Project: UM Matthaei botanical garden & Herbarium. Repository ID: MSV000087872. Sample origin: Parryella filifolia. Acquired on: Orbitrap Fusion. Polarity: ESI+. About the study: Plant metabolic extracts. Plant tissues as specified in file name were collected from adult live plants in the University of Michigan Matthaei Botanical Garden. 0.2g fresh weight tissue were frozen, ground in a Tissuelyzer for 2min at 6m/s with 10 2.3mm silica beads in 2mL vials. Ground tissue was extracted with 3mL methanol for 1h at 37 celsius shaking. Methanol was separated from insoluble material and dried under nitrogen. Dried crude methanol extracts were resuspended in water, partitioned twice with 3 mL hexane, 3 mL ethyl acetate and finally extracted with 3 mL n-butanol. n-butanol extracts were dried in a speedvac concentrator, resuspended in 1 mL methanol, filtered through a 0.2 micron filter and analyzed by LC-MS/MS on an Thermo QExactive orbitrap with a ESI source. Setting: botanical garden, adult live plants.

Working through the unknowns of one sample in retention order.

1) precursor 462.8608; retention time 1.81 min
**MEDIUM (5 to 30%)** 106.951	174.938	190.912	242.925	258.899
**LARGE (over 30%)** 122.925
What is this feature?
Likely inorganic or metal-containing ion. Estimated probability 0.80.

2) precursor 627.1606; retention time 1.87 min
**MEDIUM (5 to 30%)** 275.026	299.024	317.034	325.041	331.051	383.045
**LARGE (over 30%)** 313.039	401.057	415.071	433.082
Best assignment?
Tentative formulas, best first: C24H35O17S+ (100% of fragment height).

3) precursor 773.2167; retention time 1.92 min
**SMALL (up to 5%)** 129.055 [C6H9O3+]
**MEDIUM (5 to 30%)** 71.050 [C4H7O+]	85.029 [C4H5O2+]	465.103 [C21H21O12+]
**LARGE (over 30%)** 303.050 [C15H11O7+]
What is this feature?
C33H41O21+; most likely C33H40O21 as [M+H]+. No structure assigned. Estimated probability 1.00.
Possible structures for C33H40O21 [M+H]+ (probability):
CC1OC(OC2C(Oc3c(-c4ccc(O)c(O)c4)oc4cc(OC5OC(CO)C(O)C(O)C5O)cc(O)c4c3=O)OC(CO)C(O)C2O)C(O)C(O)C1O, p=0.08
CC1OC(OCC2OC(Oc3c(-c4ccc(O)cc4)oc4cc(O)c(OC5OC(CO)C(O)C(O)C5O)c(O)c4c3=O)C(O)C(O)C2O)C(O)C(O)C1O, p=0.04
CC1OC(OCC2OC(Oc3cc(O)c4c(=O)c(OC5OC(CO)C(O)C(O)C5O)c(-c5ccc(O)c(O)c5)oc4c3)C(O)C(O)C2O)C(O)C(O)C1O, p=0.03
something else, p=0.85

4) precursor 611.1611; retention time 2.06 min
**LARGE (over 30%)** 341.065 [C18H13O7+]	353.065 [C19H13O7+]	371.076 [C19H15O8+]	395.076	425.086	437.086	443.098 [C22H19O10+]	455.097	473.108 [C23H21O11+]	497.106 [C25H21O11+]
Annotation?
Composition C27H31O16+; not identified further. Estimated probability 1.00.

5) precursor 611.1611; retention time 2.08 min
**LARGE (over 30%)** 341.065 [C18H13O7+]	353.066 [C19H13O7+]	371.076 [C19H15O8+]	395.077	425.087	437.087	443.098 [C22H19O10+]	455.097	473.108 [C23H21O11+]	497.110 [C25H21O11+]
What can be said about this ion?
Composition C27H31O16+; not identified further. Estimated probability 1.00.

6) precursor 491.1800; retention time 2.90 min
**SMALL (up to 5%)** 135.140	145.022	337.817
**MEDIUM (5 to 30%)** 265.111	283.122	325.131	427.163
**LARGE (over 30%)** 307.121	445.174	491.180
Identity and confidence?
Mass differences fit CH2O2 to 445.174, CH2O2 + H2O to 427.163. Tentative formulas, best first: C19H31N4O9S+ (69% of fragment height).

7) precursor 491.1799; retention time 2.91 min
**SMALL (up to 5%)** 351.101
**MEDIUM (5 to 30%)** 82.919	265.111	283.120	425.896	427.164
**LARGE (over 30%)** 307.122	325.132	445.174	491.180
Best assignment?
Mass differences fit CH2O2 to 445.174, CH2O2 + H2O to 427.164. Tentative formulas, best first: C27H27N2O7+ (82% of fragment height).

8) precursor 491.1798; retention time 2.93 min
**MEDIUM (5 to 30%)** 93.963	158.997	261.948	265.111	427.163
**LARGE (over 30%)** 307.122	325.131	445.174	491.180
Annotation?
Mass differences fit CH2O2 to 445.174, CH2O2 + H2O to 427.163. Tentative formulas, best first: C18H35O13S+ (88% of fragment height). If C18H35O13S+: fragment formulas: 445.174 C17H33O11S+, 427.163 C17H31O10S+, 325.131 C13H25O7S+, 307.122 C13H23O6S+, 265.111 C11H21O5S+, 158.997 C2H7O6S+.

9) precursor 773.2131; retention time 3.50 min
**SMALL (up to 5%)** 71.050	96.877	197.765	382.368	766.216
**MEDIUM (5 to 30%)** 85.029 [C4H5O2+]	129.055 [C6H9O3+]	303.085	465.101 [C21H21O12+]
**LARGE (over 30%)** 303.050 [C15H11O7+]
Best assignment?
C33H41O21+; most likely C33H40O21 as [M+H]+. No structure assigned. Estimated probability 0.99.
Possible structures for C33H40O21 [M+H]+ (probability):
CC1OC(OC2C(Oc3c(-c4ccc(O)c(O)c4)oc4cc(OC5OC(CO)C(O)C(O)C5O)cc(O)c4c3=O)OC(CO)C(O)C2O)C(O)C(O)C1O, p=0.08
CC1OC(OCC2OC(Oc3c(-c4ccc(O)cc4)oc4cc(O)c(OC5OC(CO)C(O)C(O)C5O)c(O)c4c3=O)C(O)C(O)C2O)C(O)C(O)C1O, p=0.04
CC1OC(OCC2OC(Oc3cc(O)c4c(=O)c(OC5OC(CO)C(O)C(O)C5O)c(-c5ccc(O)c(O)c5)oc4c3)C(O)C(O)C2O)C(O)C(O)C1O, p=0.03
something else, p=0.85

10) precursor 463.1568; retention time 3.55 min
**SMALL (up to 5%)** 82.921	92.057	267.083 [C11H16NaO6+]	415.137 [C20H24NaO8+ (loss of CH4O2)]	416.915	445.161
**MEDIUM (5 to 30%)** 205.047 [C9H10NaO4+]	266.076 [C11H15NaO6+•]	301.071
**LARGE (over 30%)** 463.157 [C21H28NaO10+ (precursor)]
What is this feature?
C21H28NaO10+; most likely C21H28O10 as [M+Na]+. No structure assigned. Estimated probability 0.83.
Possible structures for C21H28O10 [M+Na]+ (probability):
COc1cc(C(O)C(CO)Oc2c(OC)cc(C(O)C(O)CO)cc2OC)ccc1O, p=0.49
something else, p=0.51

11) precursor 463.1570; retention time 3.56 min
**SMALL (up to 5%)** 267.084 [C11H16NaO6+]	381.052	415.138 [C20H24NaO8+ (loss of CH4O2)]
**MEDIUM (5 to 30%)** 205.047 [C9H10NaO4+]	266.076 [C11H15NaO6+•]	301.070
**LARGE (over 30%)** 463.157 [C21H28NaO10+ (precursor)]
What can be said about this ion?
[M+Na]+ of C21H28O10; best candidate, uncertain: COc1cc(C(O)C(CO)Oc2c(OC)cc(C(O)C(O)CO)cc2OC)ccc1O. Estimated probability 0.59.
Possible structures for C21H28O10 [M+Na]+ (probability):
COc1cc(C(O)C(CO)Oc2c(OC)cc(C(O)C(O)CO)cc2OC)ccc1O, p=0.59
something else, p=0.41

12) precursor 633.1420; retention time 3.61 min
**MEDIUM (5 to 30%)** 495.090 [C23H20NaO11+]	513.100 [C23H22NaO12+]	519.101 [C20H23O16+]	525.101	537.104 [C27H21O12+ (loss of H9NaO4)]	543.114	579.112	597.120
**LARGE (over 30%)** 615.132 [C27H28NaO15+ (loss of H2O)]	633.143 [C27H30NaO16+ (precursor)]
Annotation?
[M+Na]+ of C27H30O16; probably Luteolin 6-C-glucoside 8-C-arabinoside, O=c1cc(-c2ccc(O)c(O)c2)oc2c(C3OC(CO)C(O)C(O)C3O)c(O)c(C3OC(CO)C(O)C(O)C3O)c(O)c12 or a near isomer. Estimated probability 0.89.
Possible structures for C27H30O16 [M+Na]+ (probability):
Luteolin 6-C-glucoside 8-C-arabinoside, O=c1cc(-c2ccc(O)c(O)c2)oc2c(C3OC(CO)C(O)C(O)C3O)c(O)c(C3OC(CO)C(O)C(O)C3O)c(O)c12, p=0.29
something else, p=0.71

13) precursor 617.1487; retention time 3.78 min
**MEDIUM (5 to 30%)** 465.083 [C24H17O10+]	471.090 [C21H20NaO11+]	479.094 [C23H20NaO10+]	497.105 [C23H22NaO11+]	509.106	527.118	563.116
**LARGE (over 30%)** 581.125	599.136 [C27H28NaO14+ (loss of H2O)]	617.148 [C27H30NaO15+ (precursor)]
What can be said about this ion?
[M+Na]+ of C27H30O15, probably Vicenin 2, O=c1cc(-c2ccc(O)cc2)oc2c(C3OC(CO)C(O)C(O)C3O)c(O)c(C3OC(CO)C(O)C(O)C3O)c(O)c12. Class: Flavonoids. Estimated probability 0.81.
Possible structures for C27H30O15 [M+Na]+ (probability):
Vicenin 2, O=c1cc(-c2ccc(O)cc2)oc2c(C3OC(CO)C(O)C(O)C3O)c(O)c(C3OC(CO)C(O)C(O)C3O)c(O)c12, p=0.81
O=c1c(-c2ccc(O)cc2)coc2c(C3OC(CO)C(O)C(O)C3O)c(O)c(C3OC(CO)C(O)C(O)C3O)c(O)c12, p=0.04
something else, p=0.15

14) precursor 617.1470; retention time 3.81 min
**MEDIUM (5 to 30%)** 471.091	479.095 [C23H20NaO10+]	497.106	509.107	521.105	527.116 [C24H24NaO12+ (loss of C3H6O3)]	563.115	581.126
**LARGE (over 30%)** 599.137 [C27H28NaO14+ (loss of H2O)]	617.147 [C27H30NaO15+ (precursor)]
Best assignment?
[M+Na]+ of C27H30O15, probably Vicenin 2, O=c1cc(-c2ccc(O)cc2)oc2c(C3OC(CO)C(O)C(O)C3O)c(O)c(C3OC(CO)C(O)C(O)C3O)c(O)c12. Estimated probability 0.82.
Possible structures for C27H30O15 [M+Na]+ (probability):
Vicenin 2, O=c1cc(-c2ccc(O)cc2)oc2c(C3OC(CO)C(O)C(O)C3O)c(O)c(C3OC(CO)C(O)C(O)C3O)c(O)c12, p=0.82
O=c1c(-c2ccc(O)cc2)coc2c(C3OC(CO)C(O)C(O)C3O)c(O)c(C3OC(CO)C(O)C(O)C3O)c(O)c12, p=0.04
something else, p=0.14

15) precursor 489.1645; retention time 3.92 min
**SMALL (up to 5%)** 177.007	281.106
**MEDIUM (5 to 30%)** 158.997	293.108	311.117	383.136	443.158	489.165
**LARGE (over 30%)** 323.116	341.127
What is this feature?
Mass differences fit CH2O2 to 443.158. Tentative formulas, best first: C19H29N4O9S+ (84% of fragment height).

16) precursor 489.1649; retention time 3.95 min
**SMALL (up to 5%)** 63.901
**MEDIUM (5 to 30%)** 177.007	263.094	281.106 [C17H15NO3+•]	311.119 [C21H15N2O+]	461.169 [C26H25N2O6+ (loss of CO)]	489.161 [C27H25N2O7+ (precursor)]
**LARGE (over 30%)** 323.116 [C19H17NO4+•]	341.127 [C22H17N2O2+]	443.159 [C26H23N2O5+ (loss of CH2O2)]
What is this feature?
Tentative composition C27H25N2O7+. Another ion of the same compound would help confirm this. Estimated probability 0.51.

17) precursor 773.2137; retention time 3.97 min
**SMALL (up to 5%)** 71.050 [C4H7O+]	127.039	129.055	145.050
**MEDIUM (5 to 30%)** 85.029 [C4H5O2+]	465.103 [C21H21O12+]
**LARGE (over 30%)** 303.050 [C15H11O7+]
Annotation?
C33H41O21+; most likely C33H40O21 as [M+H]+. No structure assigned. Estimated probability 1.00.
Possible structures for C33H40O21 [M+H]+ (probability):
CC1OC(OC2C(Oc3c(-c4ccc(O)c(O)c4)oc4cc(OC5OC(CO)C(O)C(O)C5O)cc(O)c4c3=O)OC(CO)C(O)C2O)C(O)C(O)C1O, p=0.08
CC1OC(OCC2OC(Oc3c(-c4ccc(O)cc4)oc4cc(O)c(OC5OC(CO)C(O)C(O)C5O)c(O)c4c3=O)C(O)C(O)C2O)C(O)C(O)C1O, p=0.04
CC1OC(OCC2OC(Oc3cc(O)c4c(=O)c(OC5OC(CO)C(O)C(O)C5O)c(-c5ccc(O)c(O)c5)oc4c3)C(O)C(O)C2O)C(O)C(O)C1O, p=0.03
something else, p=0.85

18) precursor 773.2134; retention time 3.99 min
**SMALL (up to 5%)** 129.054 [C6H9O3+]	164.858	364.057	608.341	764.864
**MEDIUM (5 to 30%)** 85.029 [C4H5O2+]	438.050	452.779	465.104 [C21H21O12+]
**LARGE (over 30%)** 303.050 [C15H11O7+]
What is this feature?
C33H41O21+; most likely C33H40O21 as [M+H]+. No structure assigned. Estimated probability 0.98.
Possible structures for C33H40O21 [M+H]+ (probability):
CC1OC(OC2C(Oc3c(-c4ccc(O)c(O)c4)oc4cc(OC5OC(CO)C(O)C(O)C5O)cc(O)c4c3=O)OC(CO)C(O)C2O)C(O)C(O)C1O, p=0.08
CC1OC(OCC2OC(Oc3c(-c4ccc(O)cc4)oc4cc(O)c(OC5OC(CO)C(O)C(O)C5O)c(O)c4c3=O)C(O)C(O)C2O)C(O)C(O)C1O, p=0.04
CC1OC(OCC2OC(Oc3cc(O)c4c(=O)c(OC5OC(CO)C(O)C(O)C5O)c(-c5ccc(O)c(O)c5)oc4c3)C(O)C(O)C2O)C(O)C(O)C1O, p=0.03
something else, p=0.85

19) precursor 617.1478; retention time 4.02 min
**SMALL (up to 5%)** 58.023	447.149
**MEDIUM (5 to 30%)** 85.029 [C4H5O2+]	280.736	315.050 [C16H11O7+]	351.047 [C17H12NaO7+]	599.139 [C27H28NaO14+ (loss of H2O)]
**LARGE (over 30%)** 453.079 [C21H18NaO10+]	471.090 [C21H20NaO11+]	617.147 [C27H30NaO15+ (precursor)]
What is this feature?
[M+Na]+ of C27H30O15; probably 2''-O-rhamnosylisoorietin, CC1OC(OC2C(c3c(O)cc4oc(-c5ccc(O)c(O)c5)cc(=O)c4c3O)OC(CO)C(O)C2O)C(O)C(O)C1O or a near isomer. Estimated probability 0.86.
Possible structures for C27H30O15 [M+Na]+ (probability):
2''-O-rhamnosylisoorietin, CC1OC(OC2C(c3c(O)cc4oc(-c5ccc(O)c(O)c5)cc(=O)c4c3O)OC(CO)C(O)C2O)C(O)C(O)C1O, p=0.26
Orientin 2''-O-rhamnoside, CC1OC(OC2C(c3c(O)cc(O)c4c(=O)cc(-c5ccc(O)c(O)c5)oc34)OC(CO)C(O)C2O)C(O)C(O)C1O, p=0.06
CC1OC(OC2C(c3c(O)cc(O)c4c(=O)c(O)c(-c5ccc(O)cc5)oc34)OC(CO)C(O)C2O)C(O)C(O)C1O, p=0.03
something else, p=0.65

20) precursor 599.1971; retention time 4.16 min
**LARGE (over 30%)** 107.049 [C7H7O+ hydroxybenzyl]	341.101 [C19H17O6+]	353.103	365.102	383.113	395.113	407.113	419.113 [C24H19O7+]	431.133 [C22H23O9+]	497.145 [C26H25O10+]
Identity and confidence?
[M+H]+ of C27H34O15, probably Phloretin + C-Hex, C-Hex, O=C(CCc1ccc(O)cc1)c1c(O)c(C2OC(CO)C(O)C(O)C2O)c(O)c(C2OC(CO)C(O)C(O)C2O)c1O. Class: Linear 1,3-diarylpropanoids. Estimated probability 0.75.
Possible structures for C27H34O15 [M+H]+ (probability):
Phloretin + C-Hex, C-Hex, O=C(CCc1ccc(O)cc1)c1c(O)c(C2OC(CO)C(O)C(O)C2O)c(O)c(C2OC(CO)C(O)C(O)C2O)c1O, p=0.75
O=C(CCc1cc(C2OC(CO)C(O)C(O)C2O)c(O)c(C2OC(CO)C(O)C(O)C2O)c1)c1c(O)cc(O)cc1O, p=0.04
something else, p=0.21

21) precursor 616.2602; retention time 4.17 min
**SMALL (up to 5%)** 153.091 [C9H13O2+]
**MEDIUM (5 to 30%)** 149.060 [C9H9O2+]	161.060 [C10H9O2+]	177.055 [C10H9O3+]	181.086 [C10H13O3+]	191.070 [C11H11O3+]	193.086 [C11H13O3+]
**LARGE (over 30%)** 209.081 [C11H13O4+]
What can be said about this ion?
[M+NH4]+ of C28H38O14; a weak lead is COc1cc(C=CCO)cc(OC)c1OC(CO)C(O)c1cc(OC)c(OC2OC(CO)C(O)C(O)C2O)c(OC)c1 or something close to it. Class: Lignan glycosides. Estimated probability 0.52.
Possible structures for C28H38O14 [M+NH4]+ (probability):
COc1cc(C=CCO)cc(OC)c1OC(CO)C(O)c1cc(OC)c(OC2OC(CO)C(O)C(O)C2O)c(OC)c1, p=0.11
COc1cc(C(O)C(COC2OC(CO)C(O)C(O)C2O)Oc2c(OC)cc(C=CCO)cc2OC)cc(OC)c1O, p=0.09
COc1cc(C(O)C(CO)Oc2c(OC)cc(C=CCOC3OC(CO)C(O)C(O)C3O)cc2OC)cc(OC)c1O, p=0.04
COc1cc(C(O)C(COC2C(O)OC(CO)C(O)C2O)Oc2c(OC)cc(C=CCO)cc2OC)cc(OC)c1O, p=0.03
something else, p=0.73

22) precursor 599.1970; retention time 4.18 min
**LARGE (over 30%)** 107.049 [C7H7O+ hydroxybenzyl]	353.102	365.102	383.112	395.113	407.111	419.112 [C24H19O7+]	431.134 [C22H23O9+]	449.123 [C25H21O8+]	497.144 [C26H25O10+]
Which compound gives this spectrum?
[M+H]+ of C27H34O15, probably Phloretin + C-Hex, C-Hex, O=C(CCc1ccc(O)cc1)c1c(O)c(C2OC(CO)C(O)C(O)C2O)c(O)c(C2OC(CO)C(O)C(O)C2O)c1O. Estimated probability 0.74.
Possible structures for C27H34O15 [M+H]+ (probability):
Phloretin + C-Hex, C-Hex, O=C(CCc1ccc(O)cc1)c1c(O)c(C2OC(CO)C(O)C(O)C2O)c(O)c(C2OC(CO)C(O)C(O)C2O)c1O, p=0.74
O=C(CCc1cc(C2OC(CO)C(O)C(O)C2O)c(O)c(C2OC(CO)C(O)C(O)C2O)c1)c1c(O)cc(O)cc1O, p=0.04
something else, p=0.22

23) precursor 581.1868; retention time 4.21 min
**LARGE (over 30%)** 107.049 [C7H7O+]	257.080 [C15H13O4+]	353.103 [C20H17O6+]	395.113	407.113	419.109	431.135 [C22H23O9+]	449.121 [C25H21O8+]	461.123 [C26H21O8+]	497.144 [C26H25O10+ (loss of CH8O4)]
Which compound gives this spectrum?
C27H33O14+; most likely C27H32O14 as [M+H]+. No structure assigned. Estimated probability 0.77.
Possible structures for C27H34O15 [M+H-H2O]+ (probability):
Phloretin + C-Hex, C-Hex, O=C(CCc1ccc(O)cc1)c1c(O)c(C2OC(CO)C(O)C(O)C2O)c(O)c(C2OC(CO)C(O)C(O)C2O)c1O, p=0.10
something else, p=0.90

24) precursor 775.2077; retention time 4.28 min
**SMALL (up to 5%)** 129.055	165.054 [C9H9O3+]	304.054	449.086 [C24H17O9+]	747.304
**MEDIUM (5 to 30%)** 71.050 [C4H7O+]	85.029 [C4H5O2+]	305.055
**LARGE (over 30%)** 303.050 [C15H11O7+]	467.097 [C24H19O10+]
Which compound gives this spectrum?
C36H39O19+; most likely C36H38O19 as [M+H]+. No structure assigned. Estimated probability 0.89.

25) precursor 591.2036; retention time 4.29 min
**SMALL (up to 5%)** 175.037 [C8H8NaO3+]	219.063 [C10H12NaO4+]	251.736	350.375	381.114 [C16H22NaO9+]
**MEDIUM (5 to 30%)** 232.070 [C11H13NaO4+•]	351.104 [C15H20NaO8+]	365.121 [C16H22NaO8+]	429.152 [C21H26NaO8+]
**LARGE (over 30%)** 591.204 [C27H36NaO13+ (precursor)]
Best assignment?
[M+Na]+ of C27H36O13; a weak lead is Citrusin B, COc1cc(C(O)C(CO)Oc2c(OC)cc(C=CCO)cc2OC)ccc1OC1OC(CO)C(O)C(O)C1O or something close to it. Estimated probability 0.60.
Possible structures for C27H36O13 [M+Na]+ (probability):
Citrusin B, COc1cc(C(O)C(CO)Oc2c(OC)cc(C=CCO)cc2OC)ccc1OC1OC(CO)C(O)C(O)C1O, p=0.60
something else, p=0.40

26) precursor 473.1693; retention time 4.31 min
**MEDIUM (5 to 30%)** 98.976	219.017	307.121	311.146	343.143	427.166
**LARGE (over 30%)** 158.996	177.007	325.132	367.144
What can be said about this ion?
Mass differences fit CH2O2 to 427.166. Tentative formulas, best first: C19H29N4O8S+ (88% of fragment height).

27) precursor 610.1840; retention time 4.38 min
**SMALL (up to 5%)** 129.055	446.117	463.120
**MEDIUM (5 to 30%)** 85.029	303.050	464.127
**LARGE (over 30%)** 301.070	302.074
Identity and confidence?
C28H33O15+; most likely C28H32O15 as [M+H]+. No structure assigned. What was isolated is the M+1 isotope of that ion. Estimated probability 0.77.

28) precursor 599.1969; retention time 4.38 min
**LARGE (over 30%)** 107.049 [C7H7O+]	341.102 [C19H17O6+]	353.102	365.102	383.112	395.112	407.112	419.112 [C24H19O7+]	431.134 [C22H23O9+]	449.123 [C25H21O8+]
What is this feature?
[M+H]+ of C27H34O15; best candidate, uncertain: Phloretin + C-Hex, C-Hex, O=C(CCc1ccc(O)cc1)c1c(O)c(C2OC(CO)C(O)C(O)C2O)c(O)c(C2OC(CO)C(O)C(O)C2O)c1O. Estimated probability 0.52.
Possible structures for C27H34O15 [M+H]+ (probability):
Phloretin + C-Hex, C-Hex, O=C(CCc1ccc(O)cc1)c1c(O)c(C2OC(CO)C(O)C(O)C2O)c(O)c(C2OC(CO)C(O)C(O)C2O)c1O, p=0.52
O=C(CCc1cc(C2OC(CO)C(O)C(O)C2O)c(O)c(C2OC(CO)C(O)C(O)C2O)c1)c1c(O)cc(O)cc1O, p=0.03
something else, p=0.45

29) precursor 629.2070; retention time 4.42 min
**MEDIUM (5 to 30%)** 413.122	437.123	449.122 [C25H21O8+]	479.135 [C26H23O9+]	491.145	527.155 [C27H27O11+]
**LARGE (over 30%)** 137.060 [C8H9O2+]	179.070 [C10H11O3+]	425.123	461.144 [C23H25O10+]
Identity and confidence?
[M+H]+ of C28H36O16; a weak lead is COc1ccc(CCC(=O)c2c(O)c(C3OC(CO)C(O)C(O)C3O)c(O)c(C3OC(CO)C(O)C(O)C3O)c2O)cc1O or something close to it. Class: Linear 1,3-diarylpropanoids. Estimated probability 0.52.
Possible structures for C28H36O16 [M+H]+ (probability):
COc1ccc(CCC(=O)c2c(O)c(C3OC(CO)C(O)C(O)C3O)c(O)c(C3OC(CO)C(O)C(O)C3O)c2O)cc1O, p=0.12
COc1cc(CCC(=O)c2c(O)c(C3OC(CO)C(O)C(O)C3O)c(O)c(C3OC(CO)C(O)C(O)C3O)c2O)ccc1O (in silico), p=0.04
something else, p=0.84

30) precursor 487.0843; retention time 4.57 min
**SMALL (up to 5%)** 97.029 [C5H5O2+]	177.054	201.055 [C12H9O3+]	355.118
**MEDIUM (5 to 30%)** 185.042 [C6H10NaO5+]	324.024 [C15H9NaO7+•]	325.031 [C15H10NaO7+]
**LARGE (over 30%)** 487.084 [C21H20NaO12+ (precursor)]
Identity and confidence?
[M+Na]+ of C21H20O12; a weak lead is Hyperoside, O=c1c(OC2OC(CO)C(O)C(O)C2O)c(-c2ccc(O)c(O)c2)oc2cc(O)cc(O)c12 or something close to it. Class: Flavonoids. Estimated probability 0.64.
Possible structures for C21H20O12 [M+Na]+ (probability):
Hyperoside, O=c1c(OC2OC(CO)C(O)C(O)C2O)c(-c2ccc(O)c(O)c2)oc2cc(O)cc(O)c12, p=0.64
Isoquercitroside, O=c1c(OC2OC(C(O)CO)C(O)C2O)c(-c2ccc(O)c(O)c2)oc2cc(O)cc(O)c12, p=0.08
something else, p=0.28

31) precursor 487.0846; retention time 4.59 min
**SMALL (up to 5%)** 137.060 [C8H9O2+]	324.025 [C15H9NaO7+•]	325.107 [C19H17O5+]	337.104 [C18H18NaO5+]
**MEDIUM (5 to 30%)** 97.029 [C5H5O2+]	185.042 [C6H10NaO5+]	201.054 [C12H9O3+]	325.032 [C15H10NaO7+]	355.118
**LARGE (over 30%)** 487.084 [C21H20NaO12+ (precursor)]
What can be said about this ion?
[M+Na]+ of C21H20O12; a weak lead is Isoquercitroside, O=c1c(OC2OC(C(O)CO)C(O)C2O)c(-c2ccc(O)c(O)c2)oc2cc(O)cc(O)c12 or something close to it. This scan alone may not settle the call. Estimated probability 0.57.
Possible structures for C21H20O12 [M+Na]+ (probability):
Isoquercitroside, O=c1c(OC2OC(C(O)CO)C(O)C2O)c(-c2ccc(O)c(O)c2)oc2cc(O)cc(O)c12, p=0.40
O=c1c(OC2OC(CO)C(O)C(O)C2O)c(-c2ccc(O)c(O)c2)oc2c(O)ccc(O)c12, p=0.04
O=c1c(OC2OC(O)C(O)C(O)C2CO)c(-c2ccc(O)c(O)c2)oc2cc(O)cc(O)c12, p=0.03
O=c1c(OC2OC(C(O)CO)C(O)C2O)c(-c2ccc(O)cc2)oc2c(O)c(O)cc(O)c12, p=0.03
O=c1c(OC2OC(CO)C(O)C(O)C2O)c(-c2ccc(O)c(O)c2)oc2ccc(O)c(O)c12, p=0.03
something else, p=0.47

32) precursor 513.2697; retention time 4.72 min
**SMALL (up to 5%)** 85.029 [C4H5O2+]	241.158	257.189 [C18H25O+]
**MEDIUM (5 to 30%)** 251.179 [C19H23+]	297.186	333.206 [C20H29O4+]	351.085
**LARGE (over 30%)** 269.190 [C19H25O+]	287.200 [C19H27O2+]	315.195 [C20H27O3+]
Annotation?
C26H41O10+; most likely C26H40O10 as [M+H]+. No structure assigned. Class: Prenol lipids. Estimated probability 0.86.

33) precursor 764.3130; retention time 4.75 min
**MEDIUM (5 to 30%)** 216.078	247.098 [C14H15O4+]	307.096 [C19H15O4+]	341.137 [C20H21O5+]	351.123 [C21H19O5+]	369.133 [C21H21O6+]
**LARGE (over 30%)** 153.055 [C8H9O3+]	325.107 [C19H17O5+]	339.122 [C20H19O5+]	357.133 [C20H21O6+]
Identity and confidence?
[M+NH4]+ of C37H46O16; a weak lead is COc1cc(C(O)C(CO)Oc2c(OC)cc(C3Oc4c(OC)cc(C=CCO)cc4C3COC3OC(CO)C(O)C(O)C3O)cc2OC)ccc1O or something close to it. Estimated probability 0.50.
Possible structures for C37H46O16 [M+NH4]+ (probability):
COc1cc(C(O)C(CO)Oc2c(OC)cc(C3Oc4c(OC)cc(C=CCO)cc4C3COC3OC(CO)C(O)C(O)C3O)cc2OC)ccc1O, p=0.13
COc1cc(C(O)C(CO)Oc2c(OC)cc(C3Oc4c(OC)cc(C=CCO)cc4C3CO)cc2OC)ccc1OC1OC(CO)C(O)C(O)C1O (in silico), p=0.03
something else, p=0.84

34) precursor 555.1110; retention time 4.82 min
**SMALL (up to 5%)** 249.106	452.342	537.087	552.145
**MEDIUM (5 to 30%)** 469.109 [C22H22NaO10+ (loss of C3H2O3)]
**LARGE (over 30%)** 307.057 [C16H12NaO5+]	511.121 [C24H24NaO11+ (loss of CO2)]	555.112 [C25H24NaO13+ (precursor)]
Annotation?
[M+Na]+ of C25H24O13; a weak lead is Biochanin A 7-(6-malonylglucoside), COc1ccc(-c2coc3cc(OC4OC(COC(=O)CC(=O)O)C(O)C(O)C4O)cc(O)c3c2=O)cc1 or something close to it. Estimated probability 0.70.
Possible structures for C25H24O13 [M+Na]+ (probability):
Biochanin A 7-(6-malonylglucoside), COc1ccc(-c2coc3cc(OC4OC(COC(=O)CC(=O)O)C(O)C(O)C4O)cc(O)c3c2=O)cc1, p=0.07
COc1ccc(-c2cc(=O)c3c(O)cc(OC4OC(COC(=O)CC(=O)O)C(O)C(O)C4O)cc3o2)cc1, p=0.07
something else, p=0.86
